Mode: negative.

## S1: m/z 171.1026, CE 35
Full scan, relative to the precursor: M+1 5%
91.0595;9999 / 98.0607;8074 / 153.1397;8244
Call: Ion formula probably C9H15O3-. A better scan would help confirm this. Some main peaks are unassigned, so the spectrum may be mixed. Elutes at 11.2 min.

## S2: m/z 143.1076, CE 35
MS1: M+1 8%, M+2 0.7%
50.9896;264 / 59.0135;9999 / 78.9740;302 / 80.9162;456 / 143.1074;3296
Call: Ion formula probably C8H15O2-. (p = 0.84). Elutes at 11.2 min.
Fragment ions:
59.0135 C2H3O2- (C6H12 lost)
143.1074 C8H15O2- precursor

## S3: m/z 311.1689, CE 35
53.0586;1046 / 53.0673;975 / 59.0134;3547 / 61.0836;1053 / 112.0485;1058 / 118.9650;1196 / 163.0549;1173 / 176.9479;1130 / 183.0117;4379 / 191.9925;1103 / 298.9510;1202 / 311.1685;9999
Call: Ion formula C17H27O3S-; adduct and structure open. A better scan would help confirm this. The spectrum may be mixed. Elutes at 11.1 min.

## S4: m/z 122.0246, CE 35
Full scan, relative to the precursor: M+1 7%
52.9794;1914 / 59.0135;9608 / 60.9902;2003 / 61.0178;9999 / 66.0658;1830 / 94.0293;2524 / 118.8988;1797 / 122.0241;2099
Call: Likely formula C6H5NO2 ([M-H]-, ion C6H4NO2-). Elutes at 11.1 min.

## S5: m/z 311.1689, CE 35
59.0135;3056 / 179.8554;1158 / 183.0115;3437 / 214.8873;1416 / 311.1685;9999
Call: Likely formula C17H28O3S ([M-H]-, ion C17H27O3S-). A better scan would help confirm this. (p = 0.71) The spectrum may be mixed. Elutes at 11.2 min.
Fragment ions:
59.0135 C2H3O2-
183.0115 C8H7O3S-
311.1685 C17H27O3S- precursor

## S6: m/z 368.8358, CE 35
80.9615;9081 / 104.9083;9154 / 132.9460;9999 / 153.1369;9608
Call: Reads as inorganic or metal-containing ion. (p = 0.65). Elutes at 11.2 min.

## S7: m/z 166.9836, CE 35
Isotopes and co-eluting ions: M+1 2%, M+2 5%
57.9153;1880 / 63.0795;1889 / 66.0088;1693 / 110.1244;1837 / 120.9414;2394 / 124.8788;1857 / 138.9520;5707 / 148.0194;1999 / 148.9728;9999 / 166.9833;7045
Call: Reads as inorganic or metal-containing ion. A better scan would help confirm this. (p = 0.78). Elutes at 11.1 min.

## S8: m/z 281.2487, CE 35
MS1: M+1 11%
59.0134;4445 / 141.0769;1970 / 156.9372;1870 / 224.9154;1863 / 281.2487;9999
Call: Ion formula probably C18H33O2-. Elutes at 11.2 min.

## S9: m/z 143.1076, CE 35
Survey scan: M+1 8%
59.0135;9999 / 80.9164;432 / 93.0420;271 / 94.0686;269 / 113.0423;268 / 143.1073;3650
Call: Ion formula probably C8H15O2-. (p = 0.81). Elutes at 11.1 min.
Fragment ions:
59.0135 C2H3O2- (C6H12 lost)
143.1073 C8H15O2- precursor

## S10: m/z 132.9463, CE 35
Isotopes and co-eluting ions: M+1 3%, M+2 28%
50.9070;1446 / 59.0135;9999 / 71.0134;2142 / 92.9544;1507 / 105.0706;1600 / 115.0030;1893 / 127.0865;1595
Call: No confident formula. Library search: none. Elutes at 11.1 min.

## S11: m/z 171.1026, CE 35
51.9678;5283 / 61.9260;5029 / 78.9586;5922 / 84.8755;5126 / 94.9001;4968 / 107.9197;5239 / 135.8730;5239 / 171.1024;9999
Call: Ion formula probably C9H15O3-. A better scan would help confirm this. Some main peaks are unassigned, so the spectrum may be mixed. The spectrum may be mixed. Elutes at 11.1 min.

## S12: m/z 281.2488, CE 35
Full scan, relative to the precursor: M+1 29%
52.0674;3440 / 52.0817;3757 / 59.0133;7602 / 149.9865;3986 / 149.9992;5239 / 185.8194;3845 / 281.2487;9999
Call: Ion formula probably C18H33O2-. A better scan would help confirm this. Some main peaks are unassigned, so the spectrum may be mixed. Elutes at 11.1 min.

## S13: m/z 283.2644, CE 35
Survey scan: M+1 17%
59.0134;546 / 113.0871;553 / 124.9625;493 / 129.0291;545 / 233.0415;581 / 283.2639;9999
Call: Ion formula probably C18H35O2-. Elutes at 11.1 min.

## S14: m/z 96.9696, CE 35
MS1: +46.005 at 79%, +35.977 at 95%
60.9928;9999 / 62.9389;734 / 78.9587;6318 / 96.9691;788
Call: Ion formula probably CH2ClO3-. A better scan would help confirm this. (p = 0.86). Elutes at 11.2 min.
Fragment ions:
60.9928 CHO3- (HCl lost)
78.9587 CClO2- (H2O lost)
96.9691 CH2ClO3- precursor
Structure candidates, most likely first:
chloromethanetriol, OC(O)(O)Cl as [M-H]-, p=21%
Carbonic acid, O=C(O)O as [M+Cl]-, p=4%
none of these, p=75%

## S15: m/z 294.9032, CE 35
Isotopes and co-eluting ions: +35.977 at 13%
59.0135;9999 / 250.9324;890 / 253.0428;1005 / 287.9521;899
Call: Likely salt cluster ion: C4H6O8ClK2-. A better scan would help confirm this. (p = 0.95). Elutes at 11.1 min.

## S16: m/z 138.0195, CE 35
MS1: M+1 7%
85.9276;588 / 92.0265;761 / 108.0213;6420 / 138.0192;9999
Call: Likely formula C6H5NO3 ([M-H]-, ion C6H4NO3-). Elutes at 11.1 min.

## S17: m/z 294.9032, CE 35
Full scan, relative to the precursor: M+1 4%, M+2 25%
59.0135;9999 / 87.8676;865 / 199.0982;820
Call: Likely salt cluster ion: C4H6O8ClK2-. A better scan would help confirm this. (p = 0.95). Elutes at 11.2 min.

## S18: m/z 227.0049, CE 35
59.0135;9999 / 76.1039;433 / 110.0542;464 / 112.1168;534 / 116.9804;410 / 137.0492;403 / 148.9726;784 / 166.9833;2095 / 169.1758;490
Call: No confident formula. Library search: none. The spectrum may be mixed. Elutes at 11.2 min.

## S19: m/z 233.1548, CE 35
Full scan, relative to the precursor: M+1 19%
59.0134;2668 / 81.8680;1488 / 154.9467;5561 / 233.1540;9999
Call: Ion formula C15H21O2-; adduct and structure open. A better scan would help confirm this. Elutes at 11.2 min.

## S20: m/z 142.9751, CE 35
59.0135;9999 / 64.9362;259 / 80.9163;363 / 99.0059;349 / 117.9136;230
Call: Ion formula probably C2H4ClO5-. Another ion of the same compound would help confirm this. (p = 0.63) The spectrum may be mixed. Elutes at 11.1 min.

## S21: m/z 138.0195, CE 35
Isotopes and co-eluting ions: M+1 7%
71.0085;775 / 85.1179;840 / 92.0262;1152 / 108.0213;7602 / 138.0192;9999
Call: Likely formula C6H5NO3 ([M-H]-, ion C6H4NO3-). Elutes at 11.2 min.

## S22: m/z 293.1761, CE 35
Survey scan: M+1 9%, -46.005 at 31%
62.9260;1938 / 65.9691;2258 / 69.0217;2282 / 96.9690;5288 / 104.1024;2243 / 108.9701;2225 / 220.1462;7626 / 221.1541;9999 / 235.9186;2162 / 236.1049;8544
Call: Ion formula C17H25O4-; adduct and structure open. A better scan would help confirm this. (p = 0.98). Elutes at 11.1 min.
Fragment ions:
220.1462 C14H20O2-•
221.1541 C14H21O2- (C3H4O2 lost)
236.1049 C13H16O4-•

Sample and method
Source: Vibrio cholerae
MS platform: Thermo Fusion Orbitrap
Method: hilic neg
Material: bacterial cells
Strain: N16961 background
Run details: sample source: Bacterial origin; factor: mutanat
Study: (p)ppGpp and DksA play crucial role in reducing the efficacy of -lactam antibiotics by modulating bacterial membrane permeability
